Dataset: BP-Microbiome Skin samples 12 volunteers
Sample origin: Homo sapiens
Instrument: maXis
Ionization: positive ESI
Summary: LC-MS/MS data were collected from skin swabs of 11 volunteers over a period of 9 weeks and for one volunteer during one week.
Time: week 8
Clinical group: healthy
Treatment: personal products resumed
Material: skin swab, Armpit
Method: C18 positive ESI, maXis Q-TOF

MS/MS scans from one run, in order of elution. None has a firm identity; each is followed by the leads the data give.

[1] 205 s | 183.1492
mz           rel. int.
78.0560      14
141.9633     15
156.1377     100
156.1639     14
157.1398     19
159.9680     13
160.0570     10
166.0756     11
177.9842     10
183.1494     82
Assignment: Ion formula probably C10H19N2O+.

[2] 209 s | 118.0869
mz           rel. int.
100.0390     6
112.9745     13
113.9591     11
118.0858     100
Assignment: Composition C5H12NO2+; not identified further. This scan alone may not settle the call.

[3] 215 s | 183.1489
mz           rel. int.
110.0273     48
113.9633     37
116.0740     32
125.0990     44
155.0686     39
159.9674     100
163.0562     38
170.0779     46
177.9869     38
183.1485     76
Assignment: Composition C10H19N2O+; not identified further. This scan alone may not settle the call. Much of the strong signal is not assigned to this ion.

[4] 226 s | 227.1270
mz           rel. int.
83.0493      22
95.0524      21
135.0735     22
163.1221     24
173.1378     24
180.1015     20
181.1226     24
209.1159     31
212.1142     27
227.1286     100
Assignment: Ion formula probably C12H19O4+. This scan alone may not settle the call. Much of the strong signal is not assigned to this ion.

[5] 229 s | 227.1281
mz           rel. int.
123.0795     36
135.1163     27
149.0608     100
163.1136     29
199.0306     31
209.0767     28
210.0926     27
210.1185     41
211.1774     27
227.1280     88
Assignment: Ion formula probably C12H19O4+. This scan alone may not settle the call. Much of the strong signal is not assigned to this ion.

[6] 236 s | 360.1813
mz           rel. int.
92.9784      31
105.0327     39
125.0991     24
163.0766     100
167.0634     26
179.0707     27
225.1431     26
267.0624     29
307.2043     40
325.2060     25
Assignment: Ion formula probably C20H26NO5+. Much of the strong signal is not assigned to this ion.

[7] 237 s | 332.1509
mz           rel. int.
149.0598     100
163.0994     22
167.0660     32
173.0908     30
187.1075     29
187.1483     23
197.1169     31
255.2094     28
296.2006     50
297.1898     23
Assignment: Ion formula probably C18H22NO5+. This scan alone may not settle the call. Much of the strong signal is not assigned to this ion.

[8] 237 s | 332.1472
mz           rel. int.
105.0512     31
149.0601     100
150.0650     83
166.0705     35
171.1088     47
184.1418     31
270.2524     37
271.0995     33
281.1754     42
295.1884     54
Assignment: Ion formula probably C18H22NO5+. This scan alone may not settle the call. Much of the strong signal is not assigned to this ion.

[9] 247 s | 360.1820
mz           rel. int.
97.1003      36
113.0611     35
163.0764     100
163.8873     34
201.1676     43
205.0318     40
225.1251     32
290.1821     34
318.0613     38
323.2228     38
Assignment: Low-mass fragments fit 113.0611 C6H9O2+, 97.1003 C7H13+. No formula scored well. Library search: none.

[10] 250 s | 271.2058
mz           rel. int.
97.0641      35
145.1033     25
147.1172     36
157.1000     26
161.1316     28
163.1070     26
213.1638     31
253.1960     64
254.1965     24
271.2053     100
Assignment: Composition C19H27O+; not identified further.

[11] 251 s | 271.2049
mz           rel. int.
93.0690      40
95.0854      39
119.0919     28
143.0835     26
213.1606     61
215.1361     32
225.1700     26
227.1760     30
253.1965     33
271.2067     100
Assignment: Composition C19H27O+; not identified further. Much of the strong signal is not assigned to this ion.

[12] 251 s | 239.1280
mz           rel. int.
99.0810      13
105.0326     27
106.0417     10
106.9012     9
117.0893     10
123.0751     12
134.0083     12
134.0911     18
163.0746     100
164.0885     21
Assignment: Ion C13H19O4+, likely [M+H]+ of C13H18O4; structure open. This scan alone may not settle the call.
Annotated peaks: 163.0746 C10H11O2+ loss of C3H8O2; 105.0326 C7H5O+; 99.0810 C6H11O+
Ranked candidates for C13H18O4 [M+H]+: 1-(2-hydroxypropoxy)propan-2-yl benzoate, CC(O)COCC(C)OC(=O)c1ccccc1 30%; 3-(3-hydroxypropoxy)propyl benzoate, O=C(OCCCOCCCO)c1ccccc1 11%; 2-(2-hydroxypropoxy)propyl benzoate, CC(O)COC(C)COC(=O)c1ccccc1 5%; 1-(1-hydroxypropan-2-yloxy)propan-2-yl benzoate, CC(CO)OCC(C)OC(=O)c1ccccc1 5%; 2-(1-hydroxypropan-2-yloxy)propyl benzoate, CC(CO)OC(C)COC(=O)c1ccccc1 3%; other 46%

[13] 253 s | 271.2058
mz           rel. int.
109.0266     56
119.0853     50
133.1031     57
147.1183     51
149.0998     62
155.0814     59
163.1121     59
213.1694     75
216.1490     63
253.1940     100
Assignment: Ion formula probably C19H27O+.

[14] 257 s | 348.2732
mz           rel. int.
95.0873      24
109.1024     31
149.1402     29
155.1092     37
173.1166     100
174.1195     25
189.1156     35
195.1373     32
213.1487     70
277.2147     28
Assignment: Ion formula probably C18H38NO5+. This scan alone may not settle the call. Much of the strong signal is not assigned to this ion.

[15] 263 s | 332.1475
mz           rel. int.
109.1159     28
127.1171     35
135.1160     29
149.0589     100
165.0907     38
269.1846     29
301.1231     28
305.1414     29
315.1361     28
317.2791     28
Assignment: Ion formula probably C18H22NO5+. This scan alone may not settle the call.

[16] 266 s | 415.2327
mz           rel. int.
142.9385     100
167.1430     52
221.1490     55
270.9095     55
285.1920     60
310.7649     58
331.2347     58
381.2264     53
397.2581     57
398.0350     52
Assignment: Ion formula probably C21H35O8+. This ion alone may not settle the call. Much of the strong signal is not assigned to this ion.

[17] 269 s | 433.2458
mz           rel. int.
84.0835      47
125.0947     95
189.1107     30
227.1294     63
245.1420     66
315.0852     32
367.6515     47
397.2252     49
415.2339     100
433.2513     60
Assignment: Neutral losses: H2O to 415.2339, 2 H2O to 397.2252. No formula scored well. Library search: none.

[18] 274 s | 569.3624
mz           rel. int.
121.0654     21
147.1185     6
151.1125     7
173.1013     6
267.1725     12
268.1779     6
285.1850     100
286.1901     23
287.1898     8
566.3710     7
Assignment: Likely Androsta-1,4-Dien-3,17-Dione, CC12C=CC(=O)C=C1CCC1C2CCC2(C)C(=O)CCC12 or a close isomer (C19H24O2, [2M+H]+). This ion alone may not settle the call.
Annotated peaks: 285.1850 C19H25O2+; 267.1725 C19H23O+; 151.1125 C10H15O+; 121.0654 C8H9O+

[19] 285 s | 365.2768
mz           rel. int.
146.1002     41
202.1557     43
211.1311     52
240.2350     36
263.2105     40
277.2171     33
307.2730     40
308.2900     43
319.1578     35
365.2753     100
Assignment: [M+Na]+ of C19H38N2O3: Lauramidopropyl betaine, CCCCCCCCCCCC(=O)NCCC[N+](C)(C)CC(=O)[O-], or an isomer much like it.

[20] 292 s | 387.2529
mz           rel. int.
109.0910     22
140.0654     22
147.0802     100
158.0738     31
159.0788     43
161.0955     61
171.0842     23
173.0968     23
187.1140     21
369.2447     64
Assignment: Composition C24H35O4+; not identified further.

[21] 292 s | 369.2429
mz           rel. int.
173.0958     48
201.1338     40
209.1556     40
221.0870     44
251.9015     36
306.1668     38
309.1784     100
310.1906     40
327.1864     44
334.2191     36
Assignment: Ion formula probably C24H33O3+. This scan alone may not settle the call. Much of the strong signal is not assigned to this ion.

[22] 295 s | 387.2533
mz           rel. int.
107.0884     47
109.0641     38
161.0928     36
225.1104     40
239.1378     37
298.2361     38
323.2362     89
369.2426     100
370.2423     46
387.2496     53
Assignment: Ion formula probably C24H35O4+. Much of the strong signal is not assigned to this ion.

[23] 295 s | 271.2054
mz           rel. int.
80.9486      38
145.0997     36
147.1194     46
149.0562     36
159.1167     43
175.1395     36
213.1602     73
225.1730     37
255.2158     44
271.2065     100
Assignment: Composition C19H27O+; not identified further. This scan alone may not settle the call. Much of the strong signal is not assigned to this ion.

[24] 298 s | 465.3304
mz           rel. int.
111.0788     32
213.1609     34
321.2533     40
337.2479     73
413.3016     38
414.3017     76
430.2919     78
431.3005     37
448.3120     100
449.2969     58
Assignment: Neutral losses: H2O + NH3 to 430.2919. No formula scored well. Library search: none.

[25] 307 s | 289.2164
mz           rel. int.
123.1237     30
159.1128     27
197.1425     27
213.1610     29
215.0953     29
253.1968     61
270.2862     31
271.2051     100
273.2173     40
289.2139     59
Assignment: Composition C19H29O2+; not identified further. Much of the strong signal is not assigned to this ion.

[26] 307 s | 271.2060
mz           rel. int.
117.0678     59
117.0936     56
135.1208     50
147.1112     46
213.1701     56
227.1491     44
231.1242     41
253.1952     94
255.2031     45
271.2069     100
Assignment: Ion formula probably C19H27O+. Much of the strong signal is not assigned to this ion.

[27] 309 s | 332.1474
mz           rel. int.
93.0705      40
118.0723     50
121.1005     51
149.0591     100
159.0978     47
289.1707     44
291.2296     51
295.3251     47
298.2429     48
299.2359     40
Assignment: Ion formula probably C18H22NO5+. This scan alone may not settle the call. Much of the strong signal is not assigned to this ion.

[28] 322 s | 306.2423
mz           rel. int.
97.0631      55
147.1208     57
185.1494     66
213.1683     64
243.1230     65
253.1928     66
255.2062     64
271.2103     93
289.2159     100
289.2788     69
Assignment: Composition C19H32NO2+; not identified further. Much of the strong signal is not assigned to this ion.

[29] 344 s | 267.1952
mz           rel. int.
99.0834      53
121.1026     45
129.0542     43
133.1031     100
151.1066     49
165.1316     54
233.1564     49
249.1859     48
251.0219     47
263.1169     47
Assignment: Ion formula probably C16H27O3+. This scan alone may not settle the call. Much of the strong signal is not assigned to this ion.

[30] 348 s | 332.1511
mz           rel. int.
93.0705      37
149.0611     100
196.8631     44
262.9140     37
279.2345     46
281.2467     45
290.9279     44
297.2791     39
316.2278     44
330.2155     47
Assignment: Ion formula probably C18H22NO5+. This scan alone may not settle the call. Much of the strong signal is not assigned to this ion.

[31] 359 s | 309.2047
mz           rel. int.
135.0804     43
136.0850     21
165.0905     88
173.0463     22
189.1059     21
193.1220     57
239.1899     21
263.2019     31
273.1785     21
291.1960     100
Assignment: Ion formula probably C18H29O4+.
Annotated peaks: 291.1960 C18H27O3+ loss of H2O; 263.2019 C17H27O2+ loss of CH2O2; 193.1220 C12H17O2+; 165.0905 C10H13O2+; 135.0804 C9H11O+

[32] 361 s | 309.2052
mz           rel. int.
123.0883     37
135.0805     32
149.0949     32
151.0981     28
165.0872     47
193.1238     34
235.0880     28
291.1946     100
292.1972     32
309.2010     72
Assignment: Neutral losses: H2O to 291.1946. No formula scored well. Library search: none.

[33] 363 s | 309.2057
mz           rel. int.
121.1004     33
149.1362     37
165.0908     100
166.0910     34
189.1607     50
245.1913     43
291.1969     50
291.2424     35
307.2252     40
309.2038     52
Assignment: Ion formula probably C18H29O4+.

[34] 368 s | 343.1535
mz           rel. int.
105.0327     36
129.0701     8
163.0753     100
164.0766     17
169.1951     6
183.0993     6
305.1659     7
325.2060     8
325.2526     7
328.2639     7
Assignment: [M+H]+ of C20H22O5; best candidate, uncertain: Di(propylene glycol) dibenzoate, CC(COCC(C)OC(=O)c1ccccc1)OC(=O)c1ccccc1. This scan alone may not settle the call.
Annotated peaks: 163.0753 C10H11O2+; 129.0701 C10H9+; 105.0327 C7H5O+
Ranked candidates for C20H22O5 [M+H]+: Di(propylene glycol) dibenzoate, CC(COCC(C)OC(=O)c1ccccc1)OC(=O)c1ccccc1 56%; 2-(2-benzoyloxypropoxy)propyl benzoate, CC(COC(=O)c1ccccc1)OCC(C)OC(=O)c1ccccc1 7%; 3-(3-benzoyloxypropoxy)propyl benzoate, O=C(OCCCOCCCOC(=O)c1ccccc1)c1ccccc1 5%; other 32%
